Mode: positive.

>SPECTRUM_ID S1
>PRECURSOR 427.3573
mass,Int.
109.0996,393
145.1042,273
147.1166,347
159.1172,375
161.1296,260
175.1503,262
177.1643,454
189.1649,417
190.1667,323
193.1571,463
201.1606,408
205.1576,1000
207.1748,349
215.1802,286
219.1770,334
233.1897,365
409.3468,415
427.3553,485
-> Composition C29H47O2+; not identified further. This scan alone may not settle the call. Observed at 359 s.

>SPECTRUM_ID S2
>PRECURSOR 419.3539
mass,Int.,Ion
85.1017,64,C6H13+
100.0452,92,
119.0886,64,
137.0865,89,
141.0608,95,
153.0544,1000,C8H9O3+
154.0537,61,
161.0614,83,
177.1616,74,
185.1490,61,
196.1037,80,
239.1470,80,
248.1668,71,
251.1651,92,C15H23O3+
293.1728,64,
381.3065,77,
417.3297,218,
419.3524,439,C27H47O3+ (precursor)
-> Tentative composition C27H47O3+. This scan alone may not settle the call. Confidence 0.77. Observed at 541 s.

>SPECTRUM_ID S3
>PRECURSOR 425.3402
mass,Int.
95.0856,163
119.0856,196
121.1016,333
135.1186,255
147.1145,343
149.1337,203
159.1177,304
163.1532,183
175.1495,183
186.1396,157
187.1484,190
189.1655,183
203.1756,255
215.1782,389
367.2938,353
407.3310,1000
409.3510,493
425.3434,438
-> Tentative composition C29H45O2+. Observed at 462 s.

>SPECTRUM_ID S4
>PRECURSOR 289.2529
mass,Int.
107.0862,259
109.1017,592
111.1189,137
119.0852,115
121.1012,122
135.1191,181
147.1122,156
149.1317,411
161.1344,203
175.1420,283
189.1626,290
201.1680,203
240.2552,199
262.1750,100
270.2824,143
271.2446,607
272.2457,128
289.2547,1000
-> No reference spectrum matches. No confident formula. By mass alone: 121.1012 C9H13+, 119.0852 C9H11+, 109.1017 C8H13+. Observed at 361 s.

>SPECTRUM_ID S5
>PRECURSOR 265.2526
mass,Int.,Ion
81.0700,102,C6H9+
93.0714,39,
95.0862,137,C7H11+
97.1010,72,C7H13+
105.0692,34,C8H9+
107.0855,41,C8H11+
109.0997,66,
112.1243,33,
121.1014,125,C9H13+
123.1143,39,
125.0962,74,C8H13O+
127.1115,37,C8H15O+
135.1180,148,
148.1193,50,
246.2331,45,
247.2425,113,C18H31+ loss of H2O
248.2486,44,
265.2536,1000,C18H33O+ (precursor)
-> Composition C18H33O+; not identified further. Confidence 0.99. Observed at 439 s.

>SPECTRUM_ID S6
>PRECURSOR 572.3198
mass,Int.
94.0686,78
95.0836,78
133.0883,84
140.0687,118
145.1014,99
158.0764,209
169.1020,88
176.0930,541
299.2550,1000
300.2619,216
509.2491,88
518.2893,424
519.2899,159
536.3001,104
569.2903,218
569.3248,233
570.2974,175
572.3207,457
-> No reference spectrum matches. No confident formula. Precursor loses 2 H2O to 536.3001, 3 H2O to 518.2893. By mass alone: 145.1014 C11H13+. Observed at 330 s.

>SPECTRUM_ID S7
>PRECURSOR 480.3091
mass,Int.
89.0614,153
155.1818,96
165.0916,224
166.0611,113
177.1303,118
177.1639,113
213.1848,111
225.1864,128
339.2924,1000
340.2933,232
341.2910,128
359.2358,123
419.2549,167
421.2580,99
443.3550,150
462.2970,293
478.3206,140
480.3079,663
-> Composition C23H47NO7P+; not identified further. Observed at 358 s.

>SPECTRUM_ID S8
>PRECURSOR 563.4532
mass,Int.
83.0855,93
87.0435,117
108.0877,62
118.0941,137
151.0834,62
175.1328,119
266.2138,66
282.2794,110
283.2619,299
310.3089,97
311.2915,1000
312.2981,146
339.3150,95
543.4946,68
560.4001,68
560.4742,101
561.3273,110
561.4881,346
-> Tentative composition C31H63O8+. This scan alone may not settle the call. Observed at 512 s.

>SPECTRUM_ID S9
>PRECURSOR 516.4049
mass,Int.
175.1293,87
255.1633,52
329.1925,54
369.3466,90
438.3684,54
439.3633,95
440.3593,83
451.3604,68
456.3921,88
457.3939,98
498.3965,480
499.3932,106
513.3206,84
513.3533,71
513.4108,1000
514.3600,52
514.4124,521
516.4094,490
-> Tentative composition C32H54NO4+. Some main peaks are unassigned, so the spectrum may be mixed. Observed at 512 s.

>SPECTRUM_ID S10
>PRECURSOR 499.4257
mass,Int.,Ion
98.9846,38,
130.0645,91,C9H8N+
132.0443,47,C8H6NO+
132.0808,130,C9H10N+
142.0674,75,
143.0694,50,
159.0923,604,C10H11N2+
160.0756,833,C10H10NO+
161.0767,109,
177.1017,420,C10H13N2O+
417.3396,41,
481.4155,161,C32H53N2O+ loss of H2O
482.4143,47,
497.3768,35,
499.4254,1000,C32H55N2O2+ (precursor)
-> Likely N-behenoyl-5-hydroxytryptamide, CCCCCCCCCCCCCCCCCCCCCC(=O)NCCc1c[nH]c2ccc(O)cc12 or a close isomer (C32H54N2O2, [M+H]+). Likely class: Indoles and derivatives. Confidence 0.74. Observed at 551 s.
Ranked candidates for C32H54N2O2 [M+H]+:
  N-behenoyl-5-hydroxytryptamide, CCCCCCCCCCCCCCCCCCCCCC(=O)NCCc1c[nH]c2ccc(O)cc12 0.74
  none of these 0.26

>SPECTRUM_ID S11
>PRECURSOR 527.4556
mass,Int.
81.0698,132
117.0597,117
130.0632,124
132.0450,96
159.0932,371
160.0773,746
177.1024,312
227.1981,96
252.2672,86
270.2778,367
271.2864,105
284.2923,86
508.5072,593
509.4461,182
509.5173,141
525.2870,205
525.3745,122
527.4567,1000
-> Tentative composition C34H59N2O2+. This scan alone may not settle the call. Observed at 586 s.

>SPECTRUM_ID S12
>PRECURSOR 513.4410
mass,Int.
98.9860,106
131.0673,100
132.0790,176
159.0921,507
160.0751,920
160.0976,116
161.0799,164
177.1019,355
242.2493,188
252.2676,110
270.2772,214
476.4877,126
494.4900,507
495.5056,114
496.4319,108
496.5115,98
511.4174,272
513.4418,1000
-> [M+H]+ of C33H56N2O2; a weak lead is N-[2-(5-hydroxy-1H-indol-3-yl)ethyl]tricosanamide, CCCCCCCCCCCCCCCCCCCCCCC(=O)NCCc1c[nH]c2ccc(O)cc12 or something close to it. Observed at 567 s.

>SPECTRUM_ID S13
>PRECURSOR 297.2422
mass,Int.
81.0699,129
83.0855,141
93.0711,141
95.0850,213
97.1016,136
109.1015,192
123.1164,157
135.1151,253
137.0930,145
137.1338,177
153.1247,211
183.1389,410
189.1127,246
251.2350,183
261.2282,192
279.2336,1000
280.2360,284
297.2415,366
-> Likely formula C18H32O3 ([M+H]+, ion C18H33O3+). Observed at 383 s.

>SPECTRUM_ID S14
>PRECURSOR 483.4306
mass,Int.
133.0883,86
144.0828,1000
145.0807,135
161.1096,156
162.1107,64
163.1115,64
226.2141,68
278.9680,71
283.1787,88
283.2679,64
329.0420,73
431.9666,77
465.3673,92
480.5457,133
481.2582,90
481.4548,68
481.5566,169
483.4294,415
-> Composition C32H55N2O+; not identified further. Some main peaks are unassigned, so the spectrum may be mixed. Observed at 555 s.

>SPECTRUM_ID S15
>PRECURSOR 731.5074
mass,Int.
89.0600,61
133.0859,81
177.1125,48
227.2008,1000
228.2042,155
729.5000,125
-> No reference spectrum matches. Formula candidates: C36H76O12P+ (71% of fragment height); C41H72NaO9+ (71% of fragment height); C43H71O9+ (71% of fragment height). By mass alone: 133.0859 C6H13O3+, 89.0600 C4H9O2+. Observed at 374 s.

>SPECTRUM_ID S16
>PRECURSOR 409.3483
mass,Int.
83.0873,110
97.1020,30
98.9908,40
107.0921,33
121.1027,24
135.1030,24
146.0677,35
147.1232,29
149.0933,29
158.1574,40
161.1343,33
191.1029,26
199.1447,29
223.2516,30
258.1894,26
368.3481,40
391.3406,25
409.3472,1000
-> Tentative composition C29H45O+. This scan alone may not settle the call. Observed at 570 s.

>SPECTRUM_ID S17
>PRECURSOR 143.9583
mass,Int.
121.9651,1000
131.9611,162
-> Reads as inorganic or metal-containing ion. Confidence 0.80. Observed at 629 s.

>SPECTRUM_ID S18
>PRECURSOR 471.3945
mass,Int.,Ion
115.0552,74,C9H7+
130.0661,122,C9H8N+
132.0442,71,C8H6NO+
132.0806,104,C9H10N+
142.0657,55,C10H8N+
148.0748,37,
159.0908,602,
160.0754,697,C10H10NO+
161.0791,61,
163.1512,29,
177.1020,293,C10H13N2O+
431.3826,33,
453.3862,147,
454.3892,35,
468.3712,63,
471.3929,1000,C30H51N2O2+ (precursor)
-> [M+H]+ of C30H50N2O2; a weak lead is N-arachinoyl-5-hydroxytryptamide, CCCCCCCCCCCCCCCCCCCC(=O)NCCc1c[nH]c2ccc(O)cc12 or something close to it. This scan alone may not settle the call. Confidence 0.54. Observed at 522 s.
Ranked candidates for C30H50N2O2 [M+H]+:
  N-arachinoyl-5-hydroxytryptamide, CCCCCCCCCCCCCCCCCCCC(=O)NCCc1c[nH]c2ccc(O)cc12 0.19
  none of these 0.81

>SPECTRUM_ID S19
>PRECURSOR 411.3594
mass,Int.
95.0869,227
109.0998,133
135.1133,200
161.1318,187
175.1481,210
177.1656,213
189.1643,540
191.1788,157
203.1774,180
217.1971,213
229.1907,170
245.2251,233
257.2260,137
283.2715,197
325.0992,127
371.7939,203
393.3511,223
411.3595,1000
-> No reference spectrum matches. No confident formula. By mass alone: 135.1133 C5H15N2O2+. Observed at 452 s.

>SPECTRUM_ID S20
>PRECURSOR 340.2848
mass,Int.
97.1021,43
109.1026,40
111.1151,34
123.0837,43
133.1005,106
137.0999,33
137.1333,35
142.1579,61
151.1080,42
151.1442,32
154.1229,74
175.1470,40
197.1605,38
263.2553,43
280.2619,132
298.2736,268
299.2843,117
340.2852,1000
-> Composition C20H38NO3+; not identified further. Observed at 402 s.

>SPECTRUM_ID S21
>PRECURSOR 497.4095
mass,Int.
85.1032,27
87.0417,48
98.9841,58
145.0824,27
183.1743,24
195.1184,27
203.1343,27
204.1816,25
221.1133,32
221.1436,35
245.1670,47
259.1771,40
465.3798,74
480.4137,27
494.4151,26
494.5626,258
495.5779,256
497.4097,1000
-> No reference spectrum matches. No confident formula. Observed at 585 s.

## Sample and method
Organism: Homo sapiens
MS platform: maXis
Study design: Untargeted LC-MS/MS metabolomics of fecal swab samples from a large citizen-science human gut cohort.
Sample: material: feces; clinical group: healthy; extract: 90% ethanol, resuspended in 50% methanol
Title: AmericanGut3K dataset
Tags: Fecal
MassIVE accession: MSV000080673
